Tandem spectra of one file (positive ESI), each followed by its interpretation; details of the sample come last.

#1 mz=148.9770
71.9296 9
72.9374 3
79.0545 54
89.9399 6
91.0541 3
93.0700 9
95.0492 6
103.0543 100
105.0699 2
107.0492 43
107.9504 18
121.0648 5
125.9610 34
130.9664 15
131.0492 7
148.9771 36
Likely iron adduct ion: FeC2H7NO3+. tR 4.0 min.

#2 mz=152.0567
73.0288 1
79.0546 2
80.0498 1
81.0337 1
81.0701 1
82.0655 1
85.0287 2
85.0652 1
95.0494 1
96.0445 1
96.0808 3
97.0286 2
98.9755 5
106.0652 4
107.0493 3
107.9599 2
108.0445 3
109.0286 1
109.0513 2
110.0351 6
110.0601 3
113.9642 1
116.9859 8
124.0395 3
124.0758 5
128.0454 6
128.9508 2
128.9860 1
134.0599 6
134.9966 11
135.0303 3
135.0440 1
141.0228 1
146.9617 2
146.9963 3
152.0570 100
The ion is C5H6N5O+. tR 3.9 min.

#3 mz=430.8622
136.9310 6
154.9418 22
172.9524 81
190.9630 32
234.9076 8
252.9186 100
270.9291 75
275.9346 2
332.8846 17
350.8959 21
Reads as inorganic or metal-containing ion. tR 4.1 min.

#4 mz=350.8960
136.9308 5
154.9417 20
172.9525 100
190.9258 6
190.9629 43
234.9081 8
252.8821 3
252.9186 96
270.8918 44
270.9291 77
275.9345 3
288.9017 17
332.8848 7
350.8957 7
Reads as inorganic or metal-containing ion. tR 4.1 min.

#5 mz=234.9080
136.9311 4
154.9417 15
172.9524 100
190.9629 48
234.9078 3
Reads as inorganic or metal-containing ion. tR 4.1 min.

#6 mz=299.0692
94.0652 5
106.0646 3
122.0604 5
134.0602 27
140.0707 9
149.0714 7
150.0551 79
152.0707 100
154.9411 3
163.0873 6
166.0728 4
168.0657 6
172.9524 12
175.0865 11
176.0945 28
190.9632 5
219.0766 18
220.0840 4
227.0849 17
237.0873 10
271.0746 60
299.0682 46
Losses from the precursor: CO to 271.0746. Ranked ion formulas (unconfirmed): C12H15N2O5S+ 0.77. The first would be C12H14N2O5S as [M+H]+. Under C12H15N2O5S+: peaks explained: 271.0746 C11H15N2O4S+, 237.0873 C11H13N2O4+, 227.0849 C10H15N2O2S+, 219.0766 C11H11N2O3+, 175.0865 C10H11N2O+, 168.0657 C8H10NO3+, 163.0873 C9H11N2O+, 152.0707 C8H10NO2+, 150.0551 C8H8NO2+, 149.0714 C8H9N2O+, 140.0707 C7H10NO2+, 134.0602 C8H8NO+, 122.0604 C7H8NO+, 94.0652 C6H8N+. tR 4.1 min.

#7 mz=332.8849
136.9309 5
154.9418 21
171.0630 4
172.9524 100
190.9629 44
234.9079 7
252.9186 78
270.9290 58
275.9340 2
Reads as inorganic or metal-containing ion. tR 4.1 min.

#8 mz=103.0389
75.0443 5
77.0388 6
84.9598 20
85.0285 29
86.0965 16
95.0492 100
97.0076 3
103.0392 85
Losses from the precursor: H2O to 85.0285. Low-mass fragments fit 85.0285 C4H5O2+, 75.0443 C3H7O2+. tR 4.0 min.

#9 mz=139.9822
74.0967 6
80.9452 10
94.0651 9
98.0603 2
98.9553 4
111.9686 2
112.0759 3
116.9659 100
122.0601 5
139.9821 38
Reads as inorganic or metal-containing ion. This scan alone may not settle the call. tR 4.0 min.

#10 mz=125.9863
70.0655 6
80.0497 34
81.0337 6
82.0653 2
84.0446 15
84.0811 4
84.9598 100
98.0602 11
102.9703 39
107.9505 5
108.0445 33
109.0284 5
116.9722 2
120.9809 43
Likely calcium adduct ion: CaC3H4NO2+. tR 4.0 min.

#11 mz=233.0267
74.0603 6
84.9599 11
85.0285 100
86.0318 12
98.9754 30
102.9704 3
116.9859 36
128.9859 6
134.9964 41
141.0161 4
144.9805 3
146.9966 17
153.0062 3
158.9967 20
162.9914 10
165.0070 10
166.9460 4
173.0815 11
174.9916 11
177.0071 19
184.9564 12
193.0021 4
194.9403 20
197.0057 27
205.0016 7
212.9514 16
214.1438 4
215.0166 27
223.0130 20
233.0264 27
Ion C6H10NaO8+, likely [M+Na]+ of C6H10O8; structure open. Some main peaks are unassigned, so the spectrum may be mixed. tR 4.0 min.

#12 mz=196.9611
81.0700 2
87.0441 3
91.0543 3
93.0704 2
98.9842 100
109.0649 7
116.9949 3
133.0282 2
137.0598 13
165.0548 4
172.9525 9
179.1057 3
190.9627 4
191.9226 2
The ion at 98.9842 would be the monomer if this is a proton-bound dimer. Losses from the precursor: H3PO4 to 98.9842. tR 4.1 min.

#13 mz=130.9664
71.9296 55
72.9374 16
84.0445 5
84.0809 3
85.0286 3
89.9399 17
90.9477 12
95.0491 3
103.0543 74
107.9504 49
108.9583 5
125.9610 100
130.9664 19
Likely iron adduct ion: FeC2H5NO2+. tR 3.9 min.

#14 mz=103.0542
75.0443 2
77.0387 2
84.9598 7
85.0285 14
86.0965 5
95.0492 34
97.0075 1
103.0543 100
No annotation. tR 4.1 min.

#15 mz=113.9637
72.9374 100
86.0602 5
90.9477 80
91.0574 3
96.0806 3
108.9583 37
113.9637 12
Likely iron adduct ion: FeC2H4NO+. tR 3.9 min.

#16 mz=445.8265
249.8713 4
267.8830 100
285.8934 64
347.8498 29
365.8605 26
Reads as inorganic or metal-containing ion. tR 4.1 min.

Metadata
Organism: Solanum lycopersicum
Acquired on: Q Exactive
Preparation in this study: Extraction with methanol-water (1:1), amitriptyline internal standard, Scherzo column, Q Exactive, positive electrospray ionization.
Run details: material: Leaves; extract: methanol-water (1:1); method: Scherzo column, positive ESI, Q Exactive
Title: Tomato Endophyte Positive Mode
